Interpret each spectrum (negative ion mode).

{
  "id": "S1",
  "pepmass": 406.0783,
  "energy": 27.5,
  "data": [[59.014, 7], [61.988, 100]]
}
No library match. Ranked ion formulas (unconfirmed): C18H16NO10- (92% of fragment height); C19H20NO5S2- (91% of fragment height). By mass alone: 59.014 C2H3O2-.

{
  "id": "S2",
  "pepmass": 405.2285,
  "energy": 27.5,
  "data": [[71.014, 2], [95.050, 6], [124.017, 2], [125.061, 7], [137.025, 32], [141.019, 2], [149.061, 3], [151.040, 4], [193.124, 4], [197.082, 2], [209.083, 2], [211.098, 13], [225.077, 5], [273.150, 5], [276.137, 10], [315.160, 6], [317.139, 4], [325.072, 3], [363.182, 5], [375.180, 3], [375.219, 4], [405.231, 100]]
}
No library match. Ranked ion formulas (unconfirmed): C23H33O6- (92% of fragment height). The first would be C23H34O6 as [M-H]-. Under C23H33O6-: fragments: 375.219 C22H31O5-, 363.182 C20H27O6-, 317.139 C18H21O5-, 315.160 C19H23O4-, 273.150 C17H21O3-, 225.077 C11H13O5-, 211.098 C11H15O4-, 209.083 C11H13O4-, 197.082 C10H13O4-, 193.124 C12H17O2-, 151.040 C8H7O3-, 149.061 C9H9O2-, 141.019 C6H5O4-, 137.025 C7H5O3-, 125.061 C7H9O2-, 95.050 C6H7O-, 71.014 C3H3O2-. Precursor loses CH2O to 375.219, C3H6 to 363.182.

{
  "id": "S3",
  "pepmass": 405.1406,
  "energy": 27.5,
  "data": [[61.988, 7], [71.014, 4, "C3H3O2-"], [87.009, 5, "C3H3O3-"], [161.046, 4, "C6H9O5-"], [165.019, 28, "C8H5O4-"], [177.020, 8, "C9H5O4-"], [179.035, 49, "C9H7O4-"], [180.043, 32, "C9H8O4-•"], [194.058, 20, "C10H10O4-•"], [195.066, 100, "C10H11O4-"], [196.070, 7], [225.077, 14, "C11H13O5-"], [357.119, 9, "C16H21O9- loss of CH4O2"]]
}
Tentatively COc1cc(C(O)C(CO)OC2OC(CO)C(O)C(O)C2O)cc(OC)c1O or a related isomer (C17H26O11, [M-H]-).
Candidates for C17H26O11 [M-H]-, with the chance of each: COc1cc(C(O)C(CO)OC2OC(CO)C(O)C(O)C2O)cc(OC)c1O: 0.26; COc1cc(C(O)C(O)CO)cc(OC)c1OC1OC(CO)C(O)C(O)C1O: 0.06; COc1cc(C(O)C(O)COC2OC(CO)C(O)C(O)C2O)cc(OC)c1O: 0.04; COc1cc(C(OC2OC(CO)C(O)C(O)C2O)C(O)CO)cc(OC)c1O: 0.03; other: 0.61

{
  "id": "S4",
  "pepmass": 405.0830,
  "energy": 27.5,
  "data": [[213.056, 10, "C13H9O3-"], [243.030, 5, "C13H7O5-"], [255.030, 10], [256.037, 6], [257.046, 51, "C14H9O5-"], [269.046, 7, "C15H9O5-"], [285.041, 100, "C15H9O6-"], [286.044, 8], [288.028, 5], [297.040, 10, "C16H9O6-"], [315.051, 29, "C16H11O7- loss of C3H6O3"], [405.083, 54, "C19H17O10- (precursor)"]]
}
Tentatively Neolancerin, O=c1c2cc(O)ccc2oc2cc(O)c(C3OC(CO)C(O)C(O)C3O)c(O)c12 or a related isomer (C19H18O10, [M-H]-).
Candidates for C19H18O10 [M-H]-, with the chance of each: Lancerin, O=c1c2cc(O)ccc2oc2c(C3OC(CO)C(O)C(O)C3O)c(O)cc(O)c12: 0.28; Neolancerin, O=c1c2cc(O)ccc2oc2cc(O)c(C3OC(CO)C(O)C(O)C3O)c(O)c12: 0.12; other: 0.60

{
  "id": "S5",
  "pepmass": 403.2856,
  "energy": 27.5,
  "data": [[57.034, 8, "C3H5O-"], [85.066, 9, "C5H9O-"], [101.061, 13, "C5H9O2-"], [113.061, 10, "C6H9O2-"], [114.069, 10], [115.077, 14, "C6H11O2-"], [125.097, 5, "C8H13O-"], [141.092, 43, "C8H13O2-"], [143.108, 23, "C8H15O2-"], [165.129, 19, "C11H17O-"], [177.020, 40, "C9H5O4-"], [178.027, 7], [209.118, 31, "C12H17O3-"], [211.170, 100, "C13H23O2-"], [212.174, 8], [316.132, 7], [385.202, 31], [386.205, 5]]
}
Tentative composition C25H39O4-.

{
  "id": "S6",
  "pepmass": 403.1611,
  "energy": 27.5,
  "data": [[59.014, 100, "C2H3O2-"], [61.988, 44], [71.014, 17, "C3H3O2-"], [85.030, 6, "C4H5O2-"], [89.025, 16, "C3H5O3-"], [101.025, 10, "C4H5O3-"], [113.025, 13, "C5H5O3-"], [119.035, 6, "C4H7O4-"], [125.025, 6, "C6H5O3-"], [137.025, 9, "C7H5O3-"], [151.076, 6, "C9H11O2-"], [161.046, 5, "C6H9O5-"], [165.019, 9, "C8H5O4-"], [179.035, 7, "C9H7O4-"], [181.087, 53, "C10H13O3-"], [191.056, 8, "C7H11O6-"], [193.087, 8, "C11H13O3-"], [223.097, 8, "C12H15O4-"], [241.108, 5, "C12H17O5-"], [385.126, 4]]
}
Tentative composition C18H27O10-.

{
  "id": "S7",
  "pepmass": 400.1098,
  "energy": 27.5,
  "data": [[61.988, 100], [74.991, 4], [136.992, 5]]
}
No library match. Ranked ion formulas (unconfirmed): C14H26NO8S2- (90% of fragment height); C17H23ClN3O4S- (91% of fragment height).

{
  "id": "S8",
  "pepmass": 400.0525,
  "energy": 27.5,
  "data": [[61.988, 100], [191.056, 4], [277.036, 6, "C13H9O7-"]]
}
Tentative composition C15H14NO12-.

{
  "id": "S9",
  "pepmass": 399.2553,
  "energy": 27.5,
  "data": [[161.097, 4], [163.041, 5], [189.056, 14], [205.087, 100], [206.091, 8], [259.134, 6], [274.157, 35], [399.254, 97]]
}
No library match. Ranked ion formulas (unconfirmed): C25H35O4- (91% of fragment height).

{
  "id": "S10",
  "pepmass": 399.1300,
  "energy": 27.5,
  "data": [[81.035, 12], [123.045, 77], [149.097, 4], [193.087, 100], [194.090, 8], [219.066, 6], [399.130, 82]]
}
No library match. Ranked ion formulas (unconfirmed): C19H19N4O6- (97% of fragment height). By mass alone: 123.045 C7H7O2-, 81.035 C5H5O-.

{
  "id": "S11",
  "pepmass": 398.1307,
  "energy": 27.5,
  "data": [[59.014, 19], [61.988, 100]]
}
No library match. Ranked ion formulas (unconfirmed): C14H24NO12- (86% of fragment height). By mass alone: 59.014 C2H3O2-.

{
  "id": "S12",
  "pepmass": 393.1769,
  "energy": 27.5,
  "data": [[58.006, 5], [59.014, 100, "C2H3O2-"], [71.014, 70, "C3H3O2-"], [72.993, 5, "C2HO3-"], [73.030, 5, "C3H5O2-"], [85.030, 13, "C4H5O2-"], [89.025, 100, "C3H5O3-"], [99.009, 4, "C4H3O3-"], [101.025, 41, "C4H5O3-"], [113.025, 24, "C5H5O3-"], [119.035, 25, "C4H7O4-"], [131.035, 52, "C5H7O4-"], [143.035, 6, "C6H7O4-"], [149.046, 18, "C5H9O5-"], [161.046, 6, "C6H9O5-"], [179.056, 17, "C6H11O6-"], [191.056, 21, "C7H11O6-"]]
}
C17H29O10-; most likely C17H30O10 as [M-H]-. No structure assigned. Likely class: Fatty Acyls.
Candidates for C17H30O10 [M-H]-, with the chance of each: CCC=CCCOC1OC(COC2OCC(O)(CO)C2O)C(O)C(O)C1O: 0.23; other: 0.77

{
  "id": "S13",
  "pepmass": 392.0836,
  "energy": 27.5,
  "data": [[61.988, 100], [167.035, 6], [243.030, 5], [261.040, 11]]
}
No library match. Ranked ion formulas (unconfirmed): C14H18NO12- (100% of fragment height). Under C14H18NO12-: assigned ions: 261.040 C13H9O6-, 243.030 C13H7O5-, 167.035 C8H7O4-.

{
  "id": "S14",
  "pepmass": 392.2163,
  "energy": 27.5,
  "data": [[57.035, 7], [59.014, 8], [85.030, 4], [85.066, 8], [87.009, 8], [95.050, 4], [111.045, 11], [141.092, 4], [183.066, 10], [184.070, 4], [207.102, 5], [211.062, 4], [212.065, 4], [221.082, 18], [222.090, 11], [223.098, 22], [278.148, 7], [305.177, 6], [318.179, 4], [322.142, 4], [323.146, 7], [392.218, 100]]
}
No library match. Formula: undetermined. By mass alone: 141.092 C8H13O2-, 111.045 C6H7O2-, 95.050 C6H7O-, 87.009 C3H3O3-, 85.066 C5H9O-, 85.030 C4H5O2-, 59.014 C2H3O2-, 57.035 C3H5O-.

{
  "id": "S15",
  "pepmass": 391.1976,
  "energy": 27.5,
  "data": [[59.014, 100, "C2H3O2-"], [173.046, 5, "C7H9O5-"], [191.056, 30, "C7H11O6-"], [353.088, 7]]
}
C18H31O9-; most likely C18H32O9 as [M-H]-. No structure assigned.

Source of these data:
Species named by the depositors: Hypericum longistylum
MS platform: Q Exactive
Project: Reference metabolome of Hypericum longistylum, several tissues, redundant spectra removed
